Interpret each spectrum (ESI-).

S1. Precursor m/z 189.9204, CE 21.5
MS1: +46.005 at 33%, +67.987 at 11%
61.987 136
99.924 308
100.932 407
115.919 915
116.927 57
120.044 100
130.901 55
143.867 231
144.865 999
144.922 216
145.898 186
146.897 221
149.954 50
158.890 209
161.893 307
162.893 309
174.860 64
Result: Likely inorganic or metal-containing ion. Retention 1823 s.

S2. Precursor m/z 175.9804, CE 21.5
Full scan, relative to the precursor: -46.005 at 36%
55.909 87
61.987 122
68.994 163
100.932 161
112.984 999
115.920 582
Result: Likely inorganic or metal-containing ion. Retention 1824 s.

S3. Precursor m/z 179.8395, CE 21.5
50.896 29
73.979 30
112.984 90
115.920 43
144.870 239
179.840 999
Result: Likely inorganic or metal-containing ion. This scan alone may not settle the call. The spectrum may be mixed. Retention 1823 s.

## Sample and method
Source: Solanum lycopersicum
Instrument: Thermo Q Exactive Plus Orbitrap
Sample: extract: isopropanol/chloroform/methanol lipid extraction; material: roots; treatment: hypoxia (48 h waterlogging); strain: Moneymaker; method: C30 reversed phase, negative mode; chromatography: Reversed phase; Thermo Accucore C30 (150 x 2.1mm,2.6um)
Data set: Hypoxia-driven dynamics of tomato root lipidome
